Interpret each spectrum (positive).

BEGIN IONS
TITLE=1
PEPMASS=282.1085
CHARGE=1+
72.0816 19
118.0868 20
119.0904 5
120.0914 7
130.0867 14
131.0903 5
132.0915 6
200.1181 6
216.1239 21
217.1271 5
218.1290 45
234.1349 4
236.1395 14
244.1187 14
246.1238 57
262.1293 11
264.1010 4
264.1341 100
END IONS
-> Composition C12H16N3O5+; not identified further. This ion alone may not settle the call. Much of the strong signal is not assigned to this ion. It comes off at 140 s.

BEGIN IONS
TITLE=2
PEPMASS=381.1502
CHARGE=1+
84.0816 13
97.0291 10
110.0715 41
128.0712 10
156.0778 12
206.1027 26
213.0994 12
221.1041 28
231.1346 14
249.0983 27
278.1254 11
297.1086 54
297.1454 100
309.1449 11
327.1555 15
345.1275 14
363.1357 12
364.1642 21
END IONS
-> C14H25N2O10+; most likely C14H24N2O10 as [M+H]+. No structure assigned. It comes off at 140 s.

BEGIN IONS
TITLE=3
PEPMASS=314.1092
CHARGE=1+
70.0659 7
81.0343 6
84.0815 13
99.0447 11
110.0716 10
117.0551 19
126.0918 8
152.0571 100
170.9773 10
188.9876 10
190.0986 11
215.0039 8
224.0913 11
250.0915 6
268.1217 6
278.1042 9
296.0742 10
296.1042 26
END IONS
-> Precursor loses C6H10O5 to 152.0571. Best ion formula, uncertain: C11H16N5O6+. (p = 0.54). It comes off at 140 s.

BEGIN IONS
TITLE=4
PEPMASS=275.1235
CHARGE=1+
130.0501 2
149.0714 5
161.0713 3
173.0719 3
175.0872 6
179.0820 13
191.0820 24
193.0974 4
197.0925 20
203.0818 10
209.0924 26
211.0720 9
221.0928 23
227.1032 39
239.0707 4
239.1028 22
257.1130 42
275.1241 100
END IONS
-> Precursor loses 2 H2O to 239.1028, 3 H2O to 221.0928. C11H19N2O6+; most likely C11H18N2O6 as [M+H]+. No structure assigned. (p = 0.86). It comes off at 140 s.

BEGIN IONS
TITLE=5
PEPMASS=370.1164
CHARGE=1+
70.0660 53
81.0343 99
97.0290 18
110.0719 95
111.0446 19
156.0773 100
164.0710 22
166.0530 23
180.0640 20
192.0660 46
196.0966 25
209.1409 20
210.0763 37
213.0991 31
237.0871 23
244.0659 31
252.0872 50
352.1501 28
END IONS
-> Low-mass fragments fit 156.0773 C6H10N3O2+, 111.0446 C6H7O2+, 110.0719 C5H8N3+, 97.0290 C5H5O2+, 81.0343 C5H5O+, 70.0660 C4H8N+. Commonly read as 110.0719 (histidine immonium), 70.0660 (proline immonium), though other structures fit. Formula: undetermined. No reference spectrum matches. It comes off at 141 s.

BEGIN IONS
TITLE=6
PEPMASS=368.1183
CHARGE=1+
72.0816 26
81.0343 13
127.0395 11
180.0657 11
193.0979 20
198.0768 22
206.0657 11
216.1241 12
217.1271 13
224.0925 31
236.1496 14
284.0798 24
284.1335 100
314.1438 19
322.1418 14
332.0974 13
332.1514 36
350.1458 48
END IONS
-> Precursor loses C6H10O5 to 206.0657. Low-mass fragments fit 127.0395 C6H7O3+, 81.0343 C5H5O+, 72.0816 C4H10N+. Formula: undetermined. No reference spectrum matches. It comes off at 141 s.

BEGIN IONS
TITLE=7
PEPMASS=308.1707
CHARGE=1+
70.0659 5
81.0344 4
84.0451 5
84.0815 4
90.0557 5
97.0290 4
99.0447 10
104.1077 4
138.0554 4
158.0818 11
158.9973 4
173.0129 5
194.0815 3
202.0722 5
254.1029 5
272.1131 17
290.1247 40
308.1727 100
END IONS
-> Low-mass fragments fit 158.0818 C7H12NO3+, 104.1077 C5H14NO+, 99.0447 C5H7O2+, 90.0557 C3H8NO2+, 84.0815 C5H10N+, 84.0451 C4H6NO+, 81.0344 C5H5O+, 70.0659 C4H8N+. Formula: undetermined. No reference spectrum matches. It comes off at 141 s.

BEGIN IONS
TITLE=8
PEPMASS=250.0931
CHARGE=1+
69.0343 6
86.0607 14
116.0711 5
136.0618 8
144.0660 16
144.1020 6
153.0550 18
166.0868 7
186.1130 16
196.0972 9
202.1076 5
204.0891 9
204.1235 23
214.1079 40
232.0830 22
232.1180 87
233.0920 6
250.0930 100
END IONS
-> Precursor loses H2O to 232.0830, CH2O2 to 204.0891. Best ion formula, uncertain: C9H16NO7+. This ion alone may not settle the call. It comes off at 141 s.

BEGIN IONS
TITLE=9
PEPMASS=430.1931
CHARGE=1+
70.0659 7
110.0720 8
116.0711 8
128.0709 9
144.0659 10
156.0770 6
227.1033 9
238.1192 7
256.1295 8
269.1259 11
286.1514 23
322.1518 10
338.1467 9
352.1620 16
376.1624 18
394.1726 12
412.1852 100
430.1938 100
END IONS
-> Precursor loses H2O to 412.1852, 3 H2O to 376.1624. Best ion formula, uncertain: C17H28N5O8+. (p = 0.53). It comes off at 141 s.

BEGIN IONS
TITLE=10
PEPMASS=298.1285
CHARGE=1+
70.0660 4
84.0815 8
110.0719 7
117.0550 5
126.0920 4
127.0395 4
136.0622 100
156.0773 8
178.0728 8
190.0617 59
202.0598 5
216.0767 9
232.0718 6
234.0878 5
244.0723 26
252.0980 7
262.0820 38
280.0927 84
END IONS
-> Best ion formula, uncertain: C14H20NO6+. This spectrum alone may not be enough to confirm it. It comes off at 140 s.

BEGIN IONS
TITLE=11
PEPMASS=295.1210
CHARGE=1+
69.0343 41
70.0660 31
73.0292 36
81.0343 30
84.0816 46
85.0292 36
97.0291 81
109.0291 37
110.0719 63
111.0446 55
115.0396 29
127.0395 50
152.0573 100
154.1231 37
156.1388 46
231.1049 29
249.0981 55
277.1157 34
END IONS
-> Best ion formula, uncertain: C11H20NO8+. What was isolated is the M+1 isotope of that ion. (p = 0.64). It comes off at 140 s.

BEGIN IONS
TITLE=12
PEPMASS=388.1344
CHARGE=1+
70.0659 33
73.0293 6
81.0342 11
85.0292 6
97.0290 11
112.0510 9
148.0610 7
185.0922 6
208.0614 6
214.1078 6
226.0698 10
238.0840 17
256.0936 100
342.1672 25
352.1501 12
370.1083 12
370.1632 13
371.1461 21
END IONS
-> Precursor loses C5H8O4 to 256.0936. Best ion formula, uncertain: C15H22N3O9+. (p = 0.56). It comes off at 141 s.

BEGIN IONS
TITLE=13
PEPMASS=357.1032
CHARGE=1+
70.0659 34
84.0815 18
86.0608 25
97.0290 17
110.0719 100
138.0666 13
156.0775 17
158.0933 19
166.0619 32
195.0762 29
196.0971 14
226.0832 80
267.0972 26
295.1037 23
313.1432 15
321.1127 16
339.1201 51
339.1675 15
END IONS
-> Low-mass fragments fit 158.0933 C6H12N3O2+, 156.0775 C6H10N3O2+, 138.0666 C6H8N3O+, 110.0719 C5H8N3+, 97.0290 C5H5O2+, 86.0608 C4H8NO+, 84.0815 C5H10N+, 70.0659 C4H8N+. Commonly read as 110.0719 (histidine immonium), 84.0815 (lysine or pipecolate immonium), 70.0659 (proline immonium), though other structures fit. Formula: undetermined. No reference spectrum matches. It comes off at 140 s.

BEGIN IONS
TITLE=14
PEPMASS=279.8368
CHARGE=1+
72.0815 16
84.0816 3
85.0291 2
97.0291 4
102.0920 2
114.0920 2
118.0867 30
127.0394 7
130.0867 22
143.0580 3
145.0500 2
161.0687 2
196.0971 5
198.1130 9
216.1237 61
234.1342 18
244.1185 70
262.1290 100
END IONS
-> Low-mass fragments fit 72.0815 C4H10N+. Formula: undetermined. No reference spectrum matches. It comes off at 141 s.

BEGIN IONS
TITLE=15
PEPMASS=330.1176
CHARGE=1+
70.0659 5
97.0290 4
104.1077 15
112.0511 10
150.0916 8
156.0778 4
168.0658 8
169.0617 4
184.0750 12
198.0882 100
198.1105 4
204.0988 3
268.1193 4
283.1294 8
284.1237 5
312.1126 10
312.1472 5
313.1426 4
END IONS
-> Low-mass fragments fit 150.0916 C9H12NO+, 112.0511 C4H6N3O+, 104.1077 C5H14NO+, 70.0659 C4H8N+. Formula: undetermined. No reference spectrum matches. It comes off at 140 s.

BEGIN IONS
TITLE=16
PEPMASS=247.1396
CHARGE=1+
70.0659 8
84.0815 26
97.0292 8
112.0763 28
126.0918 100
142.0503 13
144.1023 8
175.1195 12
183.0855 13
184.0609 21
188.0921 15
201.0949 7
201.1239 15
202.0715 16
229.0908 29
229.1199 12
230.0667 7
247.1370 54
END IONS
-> Low-mass fragments fit 144.1023 C7H14NO2+, 142.0503 C6H8NO3+, 112.0763 C6H10NO+, 84.0815 C5H10N+, 70.0659 C4H8N+. Commonly read as 84.0815 (lysine or pipecolate immonium), though other structures fit. Formula candidates: C9H19N4O4+ 0.21. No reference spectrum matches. It comes off at 141 s.

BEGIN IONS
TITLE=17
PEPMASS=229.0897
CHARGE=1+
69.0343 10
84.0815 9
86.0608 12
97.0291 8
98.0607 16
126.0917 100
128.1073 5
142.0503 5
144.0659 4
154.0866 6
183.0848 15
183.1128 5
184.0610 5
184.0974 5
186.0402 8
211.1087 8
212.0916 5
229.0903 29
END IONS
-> Precursor loses CH2O2 to 183.0848. Low-mass fragments fit 154.0866 C8H12NO2+, 97.0291 C5H5O2+, 69.0343 C4H5O+. Formula: undetermined. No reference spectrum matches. It comes off at 140 s.

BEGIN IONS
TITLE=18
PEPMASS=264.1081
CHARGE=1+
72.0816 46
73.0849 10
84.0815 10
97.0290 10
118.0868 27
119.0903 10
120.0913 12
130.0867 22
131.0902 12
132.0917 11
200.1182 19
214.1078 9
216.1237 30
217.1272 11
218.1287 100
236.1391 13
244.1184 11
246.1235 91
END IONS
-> Best ion formula, uncertain: C10H18NO7+. A better scan would help confirm this. Much of the strong signal is not assigned to this ion. It comes off at 140 s.

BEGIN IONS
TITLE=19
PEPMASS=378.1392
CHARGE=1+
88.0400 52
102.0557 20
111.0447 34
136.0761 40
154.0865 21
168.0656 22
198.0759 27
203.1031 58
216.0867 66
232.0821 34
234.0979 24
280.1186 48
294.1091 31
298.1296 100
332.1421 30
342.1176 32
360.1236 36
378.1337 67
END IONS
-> Precursor loses C6H10O4 to 232.0821, C6H10O5 to 216.0867, C6H12O6 to 198.0759. Low-mass fragments fit 136.0761 C8H10NO+, 111.0447 C6H7O2+, 102.0557 C4H8NO2+, 88.0400 C3H6NO2+. Commonly read as 136.0761 (tyrosine immonium), though other structures fit. Formula: undetermined. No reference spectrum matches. It comes off at 140 s.

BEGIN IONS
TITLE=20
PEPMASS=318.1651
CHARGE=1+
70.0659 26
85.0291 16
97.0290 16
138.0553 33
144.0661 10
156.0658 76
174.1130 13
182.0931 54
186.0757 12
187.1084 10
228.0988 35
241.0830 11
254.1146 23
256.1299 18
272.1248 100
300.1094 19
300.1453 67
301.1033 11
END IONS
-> Precursor loses C2H6O to 272.1248. Low-mass fragments fit 174.1130 C8H16NO3+, 144.0661 C6H10NO3+, 138.0553 C7H8NO2+, 97.0290 C5H5O2+, 85.0291 C4H5O2+, 70.0659 C4H8N+. Commonly read as 70.0659 (proline immonium), though other structures fit. Formula: undetermined. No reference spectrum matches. It comes off at 141 s.

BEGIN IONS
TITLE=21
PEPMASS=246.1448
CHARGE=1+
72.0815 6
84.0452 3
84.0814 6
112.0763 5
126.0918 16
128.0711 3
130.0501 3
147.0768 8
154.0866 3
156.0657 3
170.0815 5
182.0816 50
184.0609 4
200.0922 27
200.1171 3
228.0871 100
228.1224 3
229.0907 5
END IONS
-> Best ion formula, uncertain: C10H20N3O4+. It comes off at 140 s.

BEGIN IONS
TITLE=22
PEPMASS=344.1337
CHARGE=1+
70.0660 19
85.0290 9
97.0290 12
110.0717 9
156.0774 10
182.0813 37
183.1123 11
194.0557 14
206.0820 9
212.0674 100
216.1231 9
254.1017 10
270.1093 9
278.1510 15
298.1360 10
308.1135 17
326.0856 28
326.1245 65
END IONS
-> Precursor loses H2O to 326.1245, 2 H2O to 308.1135, C6H10O5 to 182.0813. Low-mass fragments fit 156.0774 C6H10N3O2+, 110.0717 C5H8N3+, 97.0290 C5H5O2+, 85.0290 C4H5O2+, 70.0660 C4H8N+. Commonly read as 70.0660 (proline immonium), though other structures fit. Formula: undetermined. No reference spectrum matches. It comes off at 141 s.

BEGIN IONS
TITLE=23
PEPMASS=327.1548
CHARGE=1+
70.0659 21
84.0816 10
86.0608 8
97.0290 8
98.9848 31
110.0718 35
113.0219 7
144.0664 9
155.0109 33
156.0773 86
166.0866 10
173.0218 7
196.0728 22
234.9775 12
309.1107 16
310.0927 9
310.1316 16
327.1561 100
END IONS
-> Low-mass fragments fit 156.0773 C6H10N3O2+, 144.0664 C6H10NO3+, 110.0718 C5H8N3+, 97.0290 C5H5O2+, 86.0608 C4H8NO+, 84.0816 C5H10N+, 70.0659 C4H8N+. Commonly read as 110.0718 (histidine immonium), 70.0659 (proline immonium), though other structures fit. Formula: undetermined. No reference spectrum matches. It comes off at 141 s.

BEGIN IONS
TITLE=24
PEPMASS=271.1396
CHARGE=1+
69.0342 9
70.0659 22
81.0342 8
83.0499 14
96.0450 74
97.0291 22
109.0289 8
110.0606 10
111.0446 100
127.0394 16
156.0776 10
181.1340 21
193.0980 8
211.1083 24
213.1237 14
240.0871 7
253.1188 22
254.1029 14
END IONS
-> Low-mass fragments fit 156.0776 C6H10N3O2+, 110.0606 C6H8NO+, 96.0450 C5H6NO+, 70.0659 C4H8N+, 69.0342 C4H5O+. Commonly read as 70.0659 (proline immonium), though other structures fit. Formula candidates: C11H19N4O4+ 0.57. The first would be C11H18N4O4 as [M+H]+. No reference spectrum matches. It comes off at 141 s.

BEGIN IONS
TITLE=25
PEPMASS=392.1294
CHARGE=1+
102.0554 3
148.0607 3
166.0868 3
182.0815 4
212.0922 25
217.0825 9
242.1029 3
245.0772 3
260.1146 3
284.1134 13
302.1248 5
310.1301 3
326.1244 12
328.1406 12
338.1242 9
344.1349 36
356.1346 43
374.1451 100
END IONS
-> Composition C14H22N3O10+; not identified further. A better scan would help confirm this. Much of the strong signal is not assigned to this ion. It comes off at 141 s.

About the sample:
Source given for the study: cereal vinegar sediment (food)
Acquired on: Q Exactive HF-X
Preparation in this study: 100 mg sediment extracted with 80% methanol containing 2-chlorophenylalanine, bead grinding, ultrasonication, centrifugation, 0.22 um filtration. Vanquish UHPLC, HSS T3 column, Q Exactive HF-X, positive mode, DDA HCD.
Material: cereal vinegar sediment
Method: positive mode, HSS T3, Q Exactive HF-X
Extract: 80% methanol
Study: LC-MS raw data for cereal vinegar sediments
